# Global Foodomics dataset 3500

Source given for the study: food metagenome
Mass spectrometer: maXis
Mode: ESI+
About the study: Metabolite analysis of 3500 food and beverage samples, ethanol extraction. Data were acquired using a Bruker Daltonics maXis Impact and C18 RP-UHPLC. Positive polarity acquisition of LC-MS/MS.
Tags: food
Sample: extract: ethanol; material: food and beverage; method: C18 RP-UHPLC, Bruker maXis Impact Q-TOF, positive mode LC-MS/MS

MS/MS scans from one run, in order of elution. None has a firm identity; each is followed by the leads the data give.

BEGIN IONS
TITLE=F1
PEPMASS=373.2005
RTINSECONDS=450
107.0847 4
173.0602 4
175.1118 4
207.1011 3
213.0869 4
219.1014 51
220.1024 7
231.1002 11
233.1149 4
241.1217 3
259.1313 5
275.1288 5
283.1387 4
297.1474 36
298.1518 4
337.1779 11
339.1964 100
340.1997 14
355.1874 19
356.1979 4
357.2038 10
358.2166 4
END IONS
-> Ion formula C22H29O5+; adduct and structure open. Estimated probability 0.99.
Fragment ions: 219.1014: C13H15O3+; 231.1002: C14H15O3+; 233.1149: C14H17O3+; 259.1313: C16H19O3+; 297.1474: C19H21O3+ (C3H8O2 lost); 337.1779: C22H25O3+ (2 H2O lost); 355.1874: C22H27O4+ (H2O lost)

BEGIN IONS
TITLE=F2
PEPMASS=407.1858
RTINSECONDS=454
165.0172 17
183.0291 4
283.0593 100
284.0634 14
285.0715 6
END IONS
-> C25H27O5+; most likely C25H26O5 as [M+H]+. No structure assigned. Estimated probability 0.76.
Fragment ions: 165.0172: C8H5O4+; 183.0291: C8H7O5+; 283.0593: C16H11O5+

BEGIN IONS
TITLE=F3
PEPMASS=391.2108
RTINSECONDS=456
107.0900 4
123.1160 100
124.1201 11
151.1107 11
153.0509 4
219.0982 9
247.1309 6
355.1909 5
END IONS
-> Ion formula probably C22H31O6+. Estimated probability 0.72.
Fragment ions: 123.1160: C9H15+; 151.1107: C10H15O+; 247.1309: C15H19O3+; 355.1909: C22H27O4+ (2 H2O lost)

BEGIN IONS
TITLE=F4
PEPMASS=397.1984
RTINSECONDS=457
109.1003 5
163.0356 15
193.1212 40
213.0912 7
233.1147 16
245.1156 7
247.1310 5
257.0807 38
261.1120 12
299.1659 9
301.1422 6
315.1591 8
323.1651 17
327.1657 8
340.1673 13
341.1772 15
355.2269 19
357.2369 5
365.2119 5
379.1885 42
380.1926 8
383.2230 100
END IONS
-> Ion formula C22H30NaO5+; adduct and structure open. Another ion of the same compound would help confirm this.

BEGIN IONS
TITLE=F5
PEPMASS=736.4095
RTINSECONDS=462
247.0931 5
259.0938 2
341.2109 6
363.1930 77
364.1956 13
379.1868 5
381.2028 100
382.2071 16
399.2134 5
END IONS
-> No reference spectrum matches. Candidate ion formulas, none certain: C35H62NO15+ (score 0.38, explains 95%).

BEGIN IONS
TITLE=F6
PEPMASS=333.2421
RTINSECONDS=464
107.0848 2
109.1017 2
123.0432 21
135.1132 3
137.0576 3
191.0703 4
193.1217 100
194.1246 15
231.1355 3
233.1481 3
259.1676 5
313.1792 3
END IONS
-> C21H33O3+; most likely C21H32O3 as [M+H]+. No structure assigned. Estimated probability 0.82.
Chance of each structure for C21H32O3 [M+H]+: CCCCCc1cc(O)c(C2C=C(C)CCC2C(C)(C)O)c(O)c1 0.09; C=C(C)C1CCC(C)(O)CC1c1c(O)cc(CCCCC)cc1O 0.09; 9-Hydroxyhexahydrocannabinol, CCCCCc1cc(O)c2c(c1)OC(C)(C)C1CCC(C)(O)CC21 0.08; not listed 0.74
Fragment ions: 123.0432: C7H7O2+; 193.1217: C12H17O2+; 259.1676: C17H23O2+ (C4H10O lost)

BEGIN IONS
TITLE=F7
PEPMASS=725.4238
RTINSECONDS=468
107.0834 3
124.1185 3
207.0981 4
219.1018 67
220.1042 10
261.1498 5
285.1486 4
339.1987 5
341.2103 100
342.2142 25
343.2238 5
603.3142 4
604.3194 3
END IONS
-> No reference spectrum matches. Candidate ion formulas, none certain: C40H62NaO10+ (score 0.13, explains 91%).

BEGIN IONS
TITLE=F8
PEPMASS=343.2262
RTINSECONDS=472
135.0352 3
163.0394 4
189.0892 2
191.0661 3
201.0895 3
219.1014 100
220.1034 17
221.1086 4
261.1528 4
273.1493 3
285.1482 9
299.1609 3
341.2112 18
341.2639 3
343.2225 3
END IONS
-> Ion formula C22H31O3+; adduct and structure open. Estimated probability 0.99.
Chance of each structure for C22H32O4 [M+H-H2O]+: Cannabigerolic acid, CCCCCc1cc(O)c(CC=C(C)CCC=C(C)C)c(O)c1C(=O)O 0.23; not listed 0.77
Fragment ions: 219.1014: C13H15O3+; 285.1482: C18H21O3+ (C4H10 lost); 343.2225: C22H31O3+ (precursor)

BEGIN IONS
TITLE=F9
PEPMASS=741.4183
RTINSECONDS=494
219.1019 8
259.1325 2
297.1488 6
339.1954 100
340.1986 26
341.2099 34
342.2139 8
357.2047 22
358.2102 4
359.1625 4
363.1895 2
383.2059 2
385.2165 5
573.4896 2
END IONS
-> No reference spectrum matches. Candidate ion formulas, none certain: C35H66O14P+ (score 0.11, explains 95%).

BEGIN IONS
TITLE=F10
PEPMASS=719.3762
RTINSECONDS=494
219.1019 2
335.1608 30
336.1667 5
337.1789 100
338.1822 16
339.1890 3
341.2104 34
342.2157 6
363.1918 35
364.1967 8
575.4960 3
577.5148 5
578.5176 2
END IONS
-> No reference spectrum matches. Candidate ion formulas, none certain: C40H56NaO10+ (score 0.11, explains 87%).

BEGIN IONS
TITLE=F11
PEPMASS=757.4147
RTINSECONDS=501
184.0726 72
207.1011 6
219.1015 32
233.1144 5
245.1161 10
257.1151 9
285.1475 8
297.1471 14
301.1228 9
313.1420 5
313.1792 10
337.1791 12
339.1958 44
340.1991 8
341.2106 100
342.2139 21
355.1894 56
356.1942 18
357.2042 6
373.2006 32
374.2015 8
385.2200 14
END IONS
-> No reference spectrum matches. Candidate ion formulas, none certain: C42H61O12+ (score 0.29, explains 95%).

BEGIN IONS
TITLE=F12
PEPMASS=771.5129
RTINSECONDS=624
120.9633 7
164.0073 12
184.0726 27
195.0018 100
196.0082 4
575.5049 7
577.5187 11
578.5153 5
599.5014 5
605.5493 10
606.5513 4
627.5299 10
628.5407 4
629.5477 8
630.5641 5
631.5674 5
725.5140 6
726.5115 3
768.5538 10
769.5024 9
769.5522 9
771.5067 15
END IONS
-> Ion formula probably C40H77NaO10P+.
Fragment ions: 184.0726: C9H12O4+•; 195.0018: C3H9NaO6P+; 577.5187: C37H69O4+; 605.5493: C39H73O4+; 627.5299: C39H72NaO4+; 629.5477: C39H74NaO4+

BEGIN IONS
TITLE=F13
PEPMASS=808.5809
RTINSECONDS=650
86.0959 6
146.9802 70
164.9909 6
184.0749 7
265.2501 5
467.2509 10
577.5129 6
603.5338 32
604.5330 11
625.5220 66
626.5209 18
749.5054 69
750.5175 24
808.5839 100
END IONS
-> C44H84NNaO8P+; most likely C44H84NO8P as [M+Na]+. No structure assigned. Estimated probability 0.71.
Fragment ions: 86.0959: C5H12N+; 146.9802: C2H5NaO4P+; 164.9909: C2H7NaO5P+; 184.0749: C12H10NO+; 467.2509: C23H41NaO6P+; 749.5054: C41H75NaO8P+ (C3H9N lost); 750.5175: C41H76NaO8P+•; 808.5839: C44H84NNaO8P+ (precursor)

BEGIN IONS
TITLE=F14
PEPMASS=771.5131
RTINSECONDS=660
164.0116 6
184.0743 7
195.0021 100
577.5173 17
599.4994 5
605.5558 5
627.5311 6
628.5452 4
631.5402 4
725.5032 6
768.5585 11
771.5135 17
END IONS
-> Ion formula probably C40H77NaO10P+.
Fragment ions: 195.0021: C3H9NaO6P+; 627.5311: C39H72NaO4+; 631.5402: C37H76O5P+; 725.5032: C39H75NaO8P+ (CH2O2 lost); 771.5135: C40H77NaO10P+ (precursor)
